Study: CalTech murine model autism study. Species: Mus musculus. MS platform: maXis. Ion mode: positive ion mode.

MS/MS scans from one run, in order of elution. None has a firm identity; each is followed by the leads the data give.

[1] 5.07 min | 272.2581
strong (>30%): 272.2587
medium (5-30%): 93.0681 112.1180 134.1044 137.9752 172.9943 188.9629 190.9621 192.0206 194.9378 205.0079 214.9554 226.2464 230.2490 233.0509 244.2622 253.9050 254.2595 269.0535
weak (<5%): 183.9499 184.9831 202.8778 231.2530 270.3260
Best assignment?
Composition C16H34NO2+; not identified further.

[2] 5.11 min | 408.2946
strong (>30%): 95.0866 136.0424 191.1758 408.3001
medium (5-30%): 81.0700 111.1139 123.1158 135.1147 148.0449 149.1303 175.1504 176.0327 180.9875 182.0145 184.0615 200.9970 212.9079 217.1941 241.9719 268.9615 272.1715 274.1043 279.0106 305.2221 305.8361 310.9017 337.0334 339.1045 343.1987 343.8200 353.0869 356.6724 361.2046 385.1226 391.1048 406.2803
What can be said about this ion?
Low-mass fragments fit 123.1158 C9H15+, 81.0700 C6H9+.

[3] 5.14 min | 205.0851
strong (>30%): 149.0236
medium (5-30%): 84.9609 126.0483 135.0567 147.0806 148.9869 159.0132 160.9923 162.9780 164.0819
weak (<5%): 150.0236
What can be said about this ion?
Composition C12H13O3+; not identified further. A better scan would help confirm this.
Peak formulas, by exact mass: m/z 147.0806 C10H11O+; m/z 149.0236 C8H5O3+

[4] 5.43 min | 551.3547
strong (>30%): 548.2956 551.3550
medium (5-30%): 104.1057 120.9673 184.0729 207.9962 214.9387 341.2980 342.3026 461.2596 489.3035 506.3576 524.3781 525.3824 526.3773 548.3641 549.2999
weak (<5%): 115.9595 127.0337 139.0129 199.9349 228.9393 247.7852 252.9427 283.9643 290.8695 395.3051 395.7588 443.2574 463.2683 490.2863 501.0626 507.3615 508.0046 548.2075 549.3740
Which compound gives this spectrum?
Low-mass fragments fit 139.0129 C5H3N2O3+, 104.1057 C5H14NO+. Often a marker: 104.1057 (choline); isomers are possible.

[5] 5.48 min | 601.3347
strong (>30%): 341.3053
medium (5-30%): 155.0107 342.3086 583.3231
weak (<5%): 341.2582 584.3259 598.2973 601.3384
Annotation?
Likely the lipid LPI 18:0 (C27H53O12P, [M+H]+). A better scan would help confirm this.
Peak formulas, by exact mass: m/z 341.3053 C21H41O3+; m/z 583.3231 C27H52O11P+; m/z 601.3384 precursor

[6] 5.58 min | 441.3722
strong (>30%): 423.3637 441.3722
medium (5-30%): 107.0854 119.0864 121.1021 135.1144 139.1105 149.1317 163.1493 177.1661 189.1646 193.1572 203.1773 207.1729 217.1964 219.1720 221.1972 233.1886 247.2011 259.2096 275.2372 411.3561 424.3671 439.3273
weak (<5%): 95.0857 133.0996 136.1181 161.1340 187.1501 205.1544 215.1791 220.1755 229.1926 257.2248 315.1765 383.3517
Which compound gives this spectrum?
Composition C30H49O2+; not identified further.

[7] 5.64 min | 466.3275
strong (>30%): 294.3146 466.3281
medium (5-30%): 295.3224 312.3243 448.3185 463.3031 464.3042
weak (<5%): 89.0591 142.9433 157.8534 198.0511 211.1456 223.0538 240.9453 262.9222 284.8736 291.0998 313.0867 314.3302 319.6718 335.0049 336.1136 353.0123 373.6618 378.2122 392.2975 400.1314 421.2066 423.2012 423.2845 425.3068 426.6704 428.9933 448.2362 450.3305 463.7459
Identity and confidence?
Likely the lipid LPE O-18:1 (C23H48NO6P, [M+H]+).
Peak formulas, by exact mass: m/z 198.0511 C5H13NO5P+; m/z 211.1456 C9H24O3P+; m/z 294.3146 C20H40N+; m/z 312.3243 C20H42NO+; m/z 423.2845 C21H44O6P+; m/z 448.3185 C23H47NO5P+; m/z 466.3281 precursor

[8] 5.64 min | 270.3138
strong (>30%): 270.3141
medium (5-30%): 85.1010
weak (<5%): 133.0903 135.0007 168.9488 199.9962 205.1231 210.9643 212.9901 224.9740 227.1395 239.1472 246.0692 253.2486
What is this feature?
Ion formula probably C18H40N+. A better scan would help confirm this.

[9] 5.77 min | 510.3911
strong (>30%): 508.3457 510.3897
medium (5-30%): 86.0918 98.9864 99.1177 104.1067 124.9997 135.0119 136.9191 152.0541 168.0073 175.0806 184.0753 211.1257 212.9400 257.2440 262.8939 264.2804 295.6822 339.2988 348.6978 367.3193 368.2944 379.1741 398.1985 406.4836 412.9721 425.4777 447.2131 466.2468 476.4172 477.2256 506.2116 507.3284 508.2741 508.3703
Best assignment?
Ion formula probably C26H57NO6P+.

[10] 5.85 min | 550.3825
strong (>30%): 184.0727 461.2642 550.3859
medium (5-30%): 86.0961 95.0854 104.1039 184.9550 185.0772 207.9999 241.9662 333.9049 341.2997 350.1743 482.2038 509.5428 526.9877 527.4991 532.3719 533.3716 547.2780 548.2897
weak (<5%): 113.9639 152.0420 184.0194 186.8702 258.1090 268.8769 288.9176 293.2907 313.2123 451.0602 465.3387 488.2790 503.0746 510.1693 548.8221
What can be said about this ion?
Likely the lipid LPC 20:1 (C28H56NO7P, [M+H]+).

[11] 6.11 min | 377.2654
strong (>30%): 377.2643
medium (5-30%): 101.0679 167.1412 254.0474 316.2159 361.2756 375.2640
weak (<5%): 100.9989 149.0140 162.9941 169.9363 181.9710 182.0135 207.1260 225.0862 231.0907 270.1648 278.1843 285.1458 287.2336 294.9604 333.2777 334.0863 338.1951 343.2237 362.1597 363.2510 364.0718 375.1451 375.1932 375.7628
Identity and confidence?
Composition C21H38NaO4+; not identified further. Another ion of the same compound would help confirm this.

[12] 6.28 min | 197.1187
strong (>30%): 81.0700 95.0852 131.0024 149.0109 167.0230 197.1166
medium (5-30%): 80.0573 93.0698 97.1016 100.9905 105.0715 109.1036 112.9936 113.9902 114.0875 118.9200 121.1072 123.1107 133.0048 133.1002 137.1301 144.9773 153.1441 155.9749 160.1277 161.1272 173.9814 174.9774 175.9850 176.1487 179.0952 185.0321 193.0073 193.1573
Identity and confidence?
Low-mass fragments fit 97.1016 C7H13+, 95.0852 C7H11+, 93.0698 C7H9+, 81.0700 C6H9+.

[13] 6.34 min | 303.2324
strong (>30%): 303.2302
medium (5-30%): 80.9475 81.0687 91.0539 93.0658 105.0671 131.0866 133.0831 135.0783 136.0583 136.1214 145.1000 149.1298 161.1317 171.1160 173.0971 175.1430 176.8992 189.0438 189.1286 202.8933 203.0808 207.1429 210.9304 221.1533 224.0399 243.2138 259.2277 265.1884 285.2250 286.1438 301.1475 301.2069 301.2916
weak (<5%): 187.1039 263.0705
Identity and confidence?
Ion formula probably C20H31O2+.

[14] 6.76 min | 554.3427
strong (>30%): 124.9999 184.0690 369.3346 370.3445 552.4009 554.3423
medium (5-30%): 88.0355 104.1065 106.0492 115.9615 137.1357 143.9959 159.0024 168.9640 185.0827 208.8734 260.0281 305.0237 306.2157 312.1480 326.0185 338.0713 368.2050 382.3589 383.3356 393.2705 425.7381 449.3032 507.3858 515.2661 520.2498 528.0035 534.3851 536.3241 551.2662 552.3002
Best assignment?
A weak lead: LPS 20:0, C26H52NO9P, [M+H]+.

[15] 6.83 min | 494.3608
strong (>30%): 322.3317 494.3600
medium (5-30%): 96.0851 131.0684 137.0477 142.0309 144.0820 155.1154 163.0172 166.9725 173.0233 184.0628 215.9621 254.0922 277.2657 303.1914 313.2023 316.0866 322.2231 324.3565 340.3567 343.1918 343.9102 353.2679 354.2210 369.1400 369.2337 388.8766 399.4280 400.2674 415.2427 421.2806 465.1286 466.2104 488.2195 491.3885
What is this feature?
Ion formula probably C25H53NO6P+. A better scan would help confirm this.

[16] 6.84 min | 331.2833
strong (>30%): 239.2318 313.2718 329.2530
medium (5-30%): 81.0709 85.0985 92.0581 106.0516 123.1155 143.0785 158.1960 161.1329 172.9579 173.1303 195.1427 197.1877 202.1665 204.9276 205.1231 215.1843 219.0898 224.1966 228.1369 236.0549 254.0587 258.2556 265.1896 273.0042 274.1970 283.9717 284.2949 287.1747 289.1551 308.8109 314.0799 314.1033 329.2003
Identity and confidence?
Ion formula probably C19H39O4+. Some main peaks are unassigned, so the spectrum may be mixed.
